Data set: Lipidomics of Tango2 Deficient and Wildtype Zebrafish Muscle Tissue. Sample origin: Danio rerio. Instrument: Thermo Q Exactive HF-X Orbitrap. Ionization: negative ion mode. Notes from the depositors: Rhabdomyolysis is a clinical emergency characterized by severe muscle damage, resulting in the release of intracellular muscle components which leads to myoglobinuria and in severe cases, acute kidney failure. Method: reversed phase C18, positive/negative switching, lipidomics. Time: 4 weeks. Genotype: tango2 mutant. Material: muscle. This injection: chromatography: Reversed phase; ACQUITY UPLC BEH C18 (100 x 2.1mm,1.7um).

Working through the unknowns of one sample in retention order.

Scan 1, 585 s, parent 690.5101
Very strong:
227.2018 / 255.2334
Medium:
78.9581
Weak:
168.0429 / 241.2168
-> Tentatively the lipid PE 32:0 (C37H74NO8P, [M-H]-).
Peak assignments: 255.2334 C16H31O2-; 227.2018 C14H27O2-; 168.0429 C4H11NO4P-

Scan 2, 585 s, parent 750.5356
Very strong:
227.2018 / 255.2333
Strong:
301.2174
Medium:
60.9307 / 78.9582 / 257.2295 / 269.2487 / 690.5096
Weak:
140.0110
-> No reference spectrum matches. Candidate ion formulas, none certain: C46H72NO7- (score 0.19, explains 71%).

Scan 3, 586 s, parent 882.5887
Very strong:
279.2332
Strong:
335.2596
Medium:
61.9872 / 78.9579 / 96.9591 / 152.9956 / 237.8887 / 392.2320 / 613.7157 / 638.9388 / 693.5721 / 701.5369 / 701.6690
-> Tentative composition C48H85NO11P-. This ion alone may not settle the call.
Peak assignments: 693.5721 C42H77O7-; 392.2320 C18H34NO8-; 335.2596 C21H35O3-; 279.2332 C18H31O2-; 152.9956 C3H6O5P-

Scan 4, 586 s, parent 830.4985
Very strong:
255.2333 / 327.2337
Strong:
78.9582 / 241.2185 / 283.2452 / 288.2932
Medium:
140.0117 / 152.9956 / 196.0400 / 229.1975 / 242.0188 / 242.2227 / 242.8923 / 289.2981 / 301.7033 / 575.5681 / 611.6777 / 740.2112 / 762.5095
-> Probably PE 38:6, C43H74NO8P, as [M-H+HCOONa]-. This ion alone may not settle the call.
Peak assignments: 288.2932 C17H38NO2-; 283.2452 C21H31-; 255.2333 C16H31O2-; 241.2185 C15H29O2-; 229.1975 C17H25-

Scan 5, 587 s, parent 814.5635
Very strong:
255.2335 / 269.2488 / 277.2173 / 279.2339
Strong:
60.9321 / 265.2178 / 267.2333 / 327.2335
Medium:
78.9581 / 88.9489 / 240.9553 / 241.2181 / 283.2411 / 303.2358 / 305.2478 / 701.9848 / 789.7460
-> Tentatively the lipid PC 34:3 (C42H78NO8P, [M+CH3COO]-). This ion alone may not settle the call.
Peak assignments: 303.2358 C20H31O2-; 279.2339 C18H31O2-; 277.2173 C18H29O2-; 269.2488 C17H33O2-; 267.2333 C17H31O2-; 265.2178 C17H29O2-; 255.2335 C16H31O2-; 241.2181 C15H29O2-

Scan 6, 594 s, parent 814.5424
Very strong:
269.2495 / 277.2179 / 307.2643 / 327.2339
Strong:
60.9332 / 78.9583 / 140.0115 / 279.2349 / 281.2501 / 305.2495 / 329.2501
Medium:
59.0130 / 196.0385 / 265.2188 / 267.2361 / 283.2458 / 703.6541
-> Tentative composition C45H78NNaO8P-. This ion alone may not settle the call.
Peak assignments: 329.2501 C22H33O2-; 327.2339 C22H31O2-; 305.2495 C20H33O2-; 283.2458 C21H31-; 281.2501 C18H33O2-; 279.2349 C18H31O2-; 277.2179 C18H29O2-; 269.2495 C17H33O2-; 265.2188 C17H29O2-

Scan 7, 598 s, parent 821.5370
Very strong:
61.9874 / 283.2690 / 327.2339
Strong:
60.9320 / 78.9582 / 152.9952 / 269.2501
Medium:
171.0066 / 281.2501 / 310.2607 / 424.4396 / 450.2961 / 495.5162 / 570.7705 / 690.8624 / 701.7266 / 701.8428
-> Tentative composition C46H78O10P-. Much of the strong signal is not assigned to this ion.

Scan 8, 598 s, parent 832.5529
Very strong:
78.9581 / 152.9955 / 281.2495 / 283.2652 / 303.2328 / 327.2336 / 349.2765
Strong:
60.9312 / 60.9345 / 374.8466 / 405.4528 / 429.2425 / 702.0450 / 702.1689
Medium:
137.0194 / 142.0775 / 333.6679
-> Tentative composition C47H79NO9P-. This ion alone may not settle the call.
Peak assignments: 429.2425 C22H38O6P-; 349.2765 C22H37O3-; 303.2328 C20H31O2-; 283.2652 C18H35O2-; 281.2495 C18H33O2-

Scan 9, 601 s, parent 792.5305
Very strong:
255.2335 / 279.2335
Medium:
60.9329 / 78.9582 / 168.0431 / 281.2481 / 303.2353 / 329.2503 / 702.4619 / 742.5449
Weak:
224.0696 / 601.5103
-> Tentatively the lipid PC 34:2 (C42H80NO8P, [M+Cl]-).
Peak assignments: 329.2503 C22H33O2-; 303.2353 C20H31O2-; 279.2335 C18H31O2-; 255.2335 C16H31O2-

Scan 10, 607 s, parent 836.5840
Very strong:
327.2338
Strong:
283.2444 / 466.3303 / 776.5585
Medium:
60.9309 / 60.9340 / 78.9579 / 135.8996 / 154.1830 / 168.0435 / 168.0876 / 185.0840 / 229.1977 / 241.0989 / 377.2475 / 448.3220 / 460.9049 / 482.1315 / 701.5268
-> Tentatively the lipid PC O-38:6 (C46H82NO7P, [M+HCOO]-).
Peak assignments: 466.3303 C23H49NO6P-; 377.2475 C19H38O5P-; 283.2444 C21H31-; 229.1977 C17H25-; 168.0876 C5H14NO5-; 168.0435 C4H11NO4P-

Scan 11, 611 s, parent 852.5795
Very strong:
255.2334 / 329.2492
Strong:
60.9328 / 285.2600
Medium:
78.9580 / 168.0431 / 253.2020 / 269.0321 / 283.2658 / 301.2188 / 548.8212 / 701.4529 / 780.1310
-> Tentatively the lipid PC 38:5 (C46H82NO8P, [M+HCOO]-).
Peak assignments: 329.2492 C22H33O2-; 301.2188 C20H29O2-; 285.2600 C21H33-; 283.2658 C18H35O2-; 255.2334 C16H31O2-; 168.0431 C4H11NO4P-

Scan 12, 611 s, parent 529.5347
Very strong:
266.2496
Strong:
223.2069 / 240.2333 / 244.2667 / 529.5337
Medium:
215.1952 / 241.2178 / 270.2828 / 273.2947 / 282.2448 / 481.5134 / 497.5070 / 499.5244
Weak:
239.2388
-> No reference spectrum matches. Candidate ion formulas, none certain: C32H69N2O3- (score 0.19, explains 73%).

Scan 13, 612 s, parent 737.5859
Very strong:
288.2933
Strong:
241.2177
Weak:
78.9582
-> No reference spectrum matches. Candidate ion formulas, none certain: C46H77N2O5- (score 0.16, explains 81%).

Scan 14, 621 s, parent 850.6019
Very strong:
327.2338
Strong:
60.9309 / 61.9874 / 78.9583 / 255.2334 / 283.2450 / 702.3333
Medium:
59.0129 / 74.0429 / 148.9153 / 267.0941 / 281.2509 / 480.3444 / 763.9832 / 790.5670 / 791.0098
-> Tentative composition C48H85NO9P-. A better scan would help confirm this.
Peak assignments: 283.2450 C21H31-; 281.2509 C18H33O2-; 255.2334 C16H31O2-

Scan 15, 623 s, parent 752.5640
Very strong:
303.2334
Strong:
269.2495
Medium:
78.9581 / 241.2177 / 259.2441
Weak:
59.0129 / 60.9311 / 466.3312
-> Tentative composition C43H79NO7P-. This ion alone may not settle the call. The spectrum may be mixed.
Peak assignments: 466.3312 C23H49NO6P-; 303.2334 C20H31O2-; 269.2495 C17H33O2-; 259.2441 C19H31-; 241.2177 C15H29O2-

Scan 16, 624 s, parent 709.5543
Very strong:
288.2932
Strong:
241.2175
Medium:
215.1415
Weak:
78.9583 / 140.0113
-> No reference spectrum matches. Candidate ion formulas, none certain: C37H78N2O8P- (score 0.10, explains 83%).

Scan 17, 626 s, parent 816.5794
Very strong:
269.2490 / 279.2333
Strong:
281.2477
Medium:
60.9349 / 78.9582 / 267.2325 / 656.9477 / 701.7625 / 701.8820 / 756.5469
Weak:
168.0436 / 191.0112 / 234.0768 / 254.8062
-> Tentatively the lipid PC 34:2 (C42H80NO8P, [M+CH3COO]-). This ion alone may not settle the call.
Peak assignments: 279.2333 C18H31O2-; 269.2490 C17H33O2-; 234.0768 C5H17NO7P-; 168.0436 C4H11NO4P-

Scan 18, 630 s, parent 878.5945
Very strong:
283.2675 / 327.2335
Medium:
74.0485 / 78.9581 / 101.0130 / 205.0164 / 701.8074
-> Tentative composition C49H85NO10P-. This ion alone may not settle the call. Much of the strong signal is not assigned to this ion.

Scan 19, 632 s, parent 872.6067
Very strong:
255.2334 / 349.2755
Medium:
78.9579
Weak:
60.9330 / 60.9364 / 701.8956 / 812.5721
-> Tentative composition C47H87NO11P-. This ion alone may not settle the call.
Peak assignments: 349.2755 C22H37O3-; 255.2334 C16H31O2-
